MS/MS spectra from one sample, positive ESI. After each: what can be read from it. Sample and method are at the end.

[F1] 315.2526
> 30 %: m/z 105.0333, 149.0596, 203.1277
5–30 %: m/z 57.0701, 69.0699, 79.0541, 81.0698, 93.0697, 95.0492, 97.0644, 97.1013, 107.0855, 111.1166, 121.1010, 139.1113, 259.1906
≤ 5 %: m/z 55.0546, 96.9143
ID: Likely Dibutyl sebacate, CCCCOC(=O)CCCCCCCCC(=O)OCCCC (C18H34O4, [M+H]+). (p = 0.85). RT = 6.8 min.
Fragment ions: m/z 55.0546 C4H7+; m/z 57.0701 C4H9+ (*CCCC); m/z 69.0699 C5H9+; m/z 79.0541 C6H7+; m/z 81.0698 C6H9+; m/z 93.0697 C7H9+; m/z 95.0492 C6H7O+; m/z 97.0644 C6H9O+; m/z 97.1013 C7H13+; m/z 105.0333 C7H5O+; m/z 107.0855 C8H11+; m/z 111.1166 C8H15+; m/z 121.1010 C9H13+; m/z 139.1113 C9H15O+; m/z 203.1277 C10H19O4+; m/z 259.1906 C14H27O4+ (*OC(=O)CCCCCCCCC(=O)OCCCC)
Structure candidates for C18H34O4 [M+H]+, most likely first: 0.85 Dibutyl sebacate, CCCCOC(=O)CCCCCCCCC(=O)OCCCC; 0.04 1-O-butyl 10-O-(2-methylpropyl) decanedioate, CCCCOC(=O)CCCCCCCCC(=O)OCC(C)C; 0.11 other

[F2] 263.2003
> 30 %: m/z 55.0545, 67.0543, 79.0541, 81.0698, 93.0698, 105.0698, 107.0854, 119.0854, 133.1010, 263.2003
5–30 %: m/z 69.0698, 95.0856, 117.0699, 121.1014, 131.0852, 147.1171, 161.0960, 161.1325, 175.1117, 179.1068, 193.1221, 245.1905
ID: Tentatively the lipid FA 17:3;O (C17H28O3, [M+H-H2O]+). (p = 0.68). RT = 6.9 min.
Fragment ions: m/z 55.0545 C4H7+; m/z 67.0543 C5H7+; m/z 69.0698 C5H9+; m/z 79.0541 C6H7+; m/z 81.0698 C6H9+; m/z 93.0698 C7H9+; m/z 95.0856 C7H11+; m/z 105.0698 C8H9+; m/z 107.0854 C8H11+; m/z 117.0699 C9H9+; m/z 119.0854 C9H11+; m/z 121.1014 C9H13+; m/z 131.0852 C10H11+; m/z 133.1010 C10H13+; m/z 147.1171 C11H15+; m/z 161.0960 C11H13O+; m/z 161.1325 C12H17+; m/z 175.1117 C12H15O+ (loss of C5H12O); m/z 179.1068 C11H15O2+ (loss of C6H12); m/z 193.1221 C12H17O2+ (loss of C5H10); m/z 245.1905 C17H25O+ (loss of H2O); m/z 263.2003 C17H27O2+ (precursor)

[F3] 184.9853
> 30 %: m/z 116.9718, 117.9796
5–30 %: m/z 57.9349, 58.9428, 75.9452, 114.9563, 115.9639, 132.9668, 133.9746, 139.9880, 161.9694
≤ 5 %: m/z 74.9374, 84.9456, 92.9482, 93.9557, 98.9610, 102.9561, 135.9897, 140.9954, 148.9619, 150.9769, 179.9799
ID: Reads as inorganic or metal-containing ion. (p = 0.80). RT = 6.8 min

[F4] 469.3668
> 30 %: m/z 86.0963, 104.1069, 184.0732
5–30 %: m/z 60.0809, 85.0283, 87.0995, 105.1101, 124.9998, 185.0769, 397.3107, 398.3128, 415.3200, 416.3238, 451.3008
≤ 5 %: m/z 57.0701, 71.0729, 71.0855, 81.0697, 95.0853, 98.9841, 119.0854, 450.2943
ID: Low-mass fragments fit 104.1069 C5H14NO+, 86.0963 C5H12N+, 85.0283 C4H5O2+, 60.0809 C3H10N+. RT = 7.0 min

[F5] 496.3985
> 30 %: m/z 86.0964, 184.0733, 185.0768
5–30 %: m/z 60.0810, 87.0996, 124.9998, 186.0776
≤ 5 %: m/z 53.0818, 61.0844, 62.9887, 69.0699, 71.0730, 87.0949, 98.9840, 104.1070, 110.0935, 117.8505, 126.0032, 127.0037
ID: Low-mass fragments fit 86.0964 C5H12N+, 60.0810 C3H10N+. RT = 7.0 min

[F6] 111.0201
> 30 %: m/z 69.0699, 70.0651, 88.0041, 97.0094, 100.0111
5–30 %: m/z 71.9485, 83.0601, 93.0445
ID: No annotation. RT = 6.7 min

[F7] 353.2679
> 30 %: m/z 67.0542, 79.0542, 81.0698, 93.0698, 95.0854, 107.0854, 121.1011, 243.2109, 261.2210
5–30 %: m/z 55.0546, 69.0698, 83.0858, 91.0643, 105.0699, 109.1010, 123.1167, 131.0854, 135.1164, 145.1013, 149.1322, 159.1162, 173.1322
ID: Tentatively the lipid MG 18:3 (C21H36O4, [M+H]+). (p = 0.57). RT = 7.0 min.
Fragment ions: m/z 55.0546 C4H7+; m/z 67.0542 C5H7+; m/z 69.0698 C5H9+; m/z 79.0542 C6H7+; m/z 81.0698 C6H9+; m/z 83.0858 C6H11+; m/z 93.0698 C7H9+; m/z 95.0854 C7H11+; m/z 105.0699 C8H9+; m/z 107.0854 C8H11+; m/z 109.1010 C8H13+; m/z 121.1011 C9H13+; m/z 123.1167 C9H15+; m/z 131.0854 C10H11+; m/z 135.1164 C10H15+; m/z 145.1013 C11H13+; m/z 149.1322 C11H17+; m/z 159.1162 C12H15+; m/z 173.1322 C13H17+; m/z 243.2109 C18H27+; m/z 261.2210 C18H29O+ (loss of C3H8O3)

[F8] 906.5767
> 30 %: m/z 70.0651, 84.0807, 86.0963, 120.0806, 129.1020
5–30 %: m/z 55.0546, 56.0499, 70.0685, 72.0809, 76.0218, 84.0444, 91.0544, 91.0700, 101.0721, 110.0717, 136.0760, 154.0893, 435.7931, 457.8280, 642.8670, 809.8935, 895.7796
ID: C46H84NO16+; most likely C23H40O8 as [2M+NH4]+. No structure assigned. This ion alone may not settle the call. (p = 0.88). RT = 6.7 min.
Fragment ions: m/z 55.0546 C4H7+; m/z 56.0499 C3H6N+; m/z 70.0651 C4H8N+; m/z 72.0809 C4H10N+; m/z 84.0444 C4H6NO+; m/z 84.0807 C5H10N+; m/z 86.0963 C5H12N+; m/z 91.0544 C7H7+; m/z 120.0806 C8H10N+; m/z 136.0760 C8H10NO+

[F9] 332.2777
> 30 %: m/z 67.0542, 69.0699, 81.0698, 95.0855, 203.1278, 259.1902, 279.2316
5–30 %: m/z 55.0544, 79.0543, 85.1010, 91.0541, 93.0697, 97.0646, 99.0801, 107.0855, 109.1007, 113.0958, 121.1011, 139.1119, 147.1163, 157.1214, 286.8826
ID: C18H38NO4+; most likely C18H34O4 as [M+NH4]+. No structure assigned. (p = 0.88). RT = 6.7 min.
Fragment ions: m/z 55.0544 C4H7+; m/z 67.0542 C5H7+; m/z 69.0699 C5H9+; m/z 79.0543 C6H7+; m/z 81.0698 C6H9+; m/z 85.1010 C6H13+; m/z 91.0541 C7H7+; m/z 93.0697 C7H9+; m/z 95.0855 C7H11+; m/z 97.0646 C6H9O+; m/z 99.0801 C6H11O+; m/z 107.0855 C8H11+; m/z 109.1007 C8H13+; m/z 113.0958 C7H13O+; m/z 121.1011 C9H13+; m/z 139.1119 C9H15O+; m/z 147.1163 C11H15+; m/z 157.1214 C9H17O2+; m/z 203.1278 C10H19O4+; m/z 259.1902 C14H27O4+ (loss of C4H11N); m/z 279.2316 C18H31O2+ (loss of 2 H2O + NH3)

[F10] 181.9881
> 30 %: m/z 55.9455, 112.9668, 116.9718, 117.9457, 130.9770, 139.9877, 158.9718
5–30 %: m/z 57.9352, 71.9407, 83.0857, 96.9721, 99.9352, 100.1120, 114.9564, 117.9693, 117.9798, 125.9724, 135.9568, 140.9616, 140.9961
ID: Reads as inorganic or metal-containing ion. (p = 0.80). RT = 6.8 min

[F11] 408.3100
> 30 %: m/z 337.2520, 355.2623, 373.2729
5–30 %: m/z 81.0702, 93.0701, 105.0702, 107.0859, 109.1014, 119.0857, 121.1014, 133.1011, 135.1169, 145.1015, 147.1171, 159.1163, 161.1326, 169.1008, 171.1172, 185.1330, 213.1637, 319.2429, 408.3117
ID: [M+NH4]+ of C24H38O4; a weak lead is 7alpha-hydroxy-3-oxo-5beta-cholan-24-oate, CC(CCC(=O)O)C1CCC2C3C(O)CC4CC(=O)CCC4(C)C3CCC12C or something close to it. (p = 0.67). RT = 6.9 min.
Fragment ions: m/z 81.0702 C6H9+; m/z 93.0701 C7H9+; m/z 105.0702 C8H9+; m/z 107.0859 C8H11+; m/z 109.1014 C8H13+; m/z 119.0857 C9H11+; m/z 121.1014 C9H13+; m/z 133.1011 C10H13+; m/z 135.1169 C10H15+; m/z 145.1015 C11H13+; m/z 147.1171 C11H15+; m/z 159.1163 C12H15+; m/z 161.1326 C12H17+; m/z 169.1008 C13H13+; m/z 171.1172 C13H15+; m/z 185.1330 C14H17+; m/z 213.1637 C16H21+; m/z 337.2520 C24H33O+ (loss of H9NO3); m/z 355.2623 C24H35O2+ (loss of 2 H2O + NH3); m/z 373.2729 C24H37O3+ (loss of H2O + NH3); m/z 408.3117 C24H42NO4+ (precursor)
Structure candidates for C24H38O4 [M+NH4]+, most likely first: 0.30 Apocholic acid, CC(CCC(=O)O)C1CCC2=C3CCC4CC(O)CCC4(C)C3CC(O)C21C; 0.12 7alpha-hydroxy-3-oxo-5beta-cholan-24-oate, CC(CCC(=O)O)C1CCC2C3C(O)CC4CC(=O)CCC4(C)C3CCC12C; 0.58 other

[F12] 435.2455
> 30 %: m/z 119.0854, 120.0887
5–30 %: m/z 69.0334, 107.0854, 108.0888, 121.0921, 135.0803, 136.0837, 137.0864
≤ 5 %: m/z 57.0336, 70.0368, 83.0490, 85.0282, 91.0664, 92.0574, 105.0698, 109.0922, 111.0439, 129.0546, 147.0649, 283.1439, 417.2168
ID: Low-mass fragments fit 135.0803 C9H11O+, 119.0854 C9H11+, 107.0854 C8H11+, 69.0334 C4H5O+. RT = 6.7 min

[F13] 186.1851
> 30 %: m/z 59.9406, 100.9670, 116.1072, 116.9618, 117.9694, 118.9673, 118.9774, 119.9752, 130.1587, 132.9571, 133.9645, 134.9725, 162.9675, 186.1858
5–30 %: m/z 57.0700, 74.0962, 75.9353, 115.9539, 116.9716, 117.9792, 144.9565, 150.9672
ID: C11H24NO+; most likely C11H23NO as [M+H]+. No structure assigned. Much of the strong signal is not assigned to this ion. RT = 6.8 min

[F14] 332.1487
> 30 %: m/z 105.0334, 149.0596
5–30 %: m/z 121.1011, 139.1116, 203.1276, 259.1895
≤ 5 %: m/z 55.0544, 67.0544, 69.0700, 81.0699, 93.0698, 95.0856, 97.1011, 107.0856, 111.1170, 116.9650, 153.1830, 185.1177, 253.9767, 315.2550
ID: Likely Diethylene glycol dibenzoate, O=C(OCCOCCOC(=O)c1ccccc1)c1ccccc1 (C18H18O5, [M+NH4]+). Likely class: Benzene and substituted derivatives. (p = 0.86). RT = 6.8 min.
Fragment ions: m/z 69.0700 C5H9+; m/z 81.0699 C6H9+; m/z 97.1011 C7H13+; m/z 105.0334 C7H5O+ benzoyl; m/z 121.1011 C9H13+; m/z 139.1116 C9H15O+; m/z 149.0596 C9H9O2+ (*CCOC(=O)c1ccccc1)
Structure candidates for C18H18O5 [M+NH4]+, most likely first: 0.86 Diethylene glycol dibenzoate, O=C(OCCOCCOC(=O)c1ccccc1)c1ccccc1; 0.04 1-(1-benzoyloxyethoxy)ethyl benzoate, CC(OC(=O)c1ccccc1)OC(C)OC(=O)c1ccccc1; 0.10 other

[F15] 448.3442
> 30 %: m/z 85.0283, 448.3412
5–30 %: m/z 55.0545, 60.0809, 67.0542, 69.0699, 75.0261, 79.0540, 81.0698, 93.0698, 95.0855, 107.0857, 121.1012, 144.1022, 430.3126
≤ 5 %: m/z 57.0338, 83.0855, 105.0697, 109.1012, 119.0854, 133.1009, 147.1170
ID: Low-mass fragments fit 144.1022 C7H14NO2+, 121.1012 C9H13+, 107.0857 C8H11+, 95.0855 C7H11+, 93.0698 C7H9+, 85.0283 C4H5O2+, 81.0698 C6H9+, 79.0540 C6H7+, 69.0699 C5H9+, 67.0542 C5H7+, 60.0809 C3H10N+, 55.0545 C4H7+. Formula candidates: C24H50NO4S+ (96% of fragment height). RT = 7.0 min

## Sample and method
Source: Mus musculus
Mass spectrometer: Q Exactive
Material: cecum
Extract: 70% methanol
Genotype: Baat knockout
Title: BAAT knockout mouse metabolome
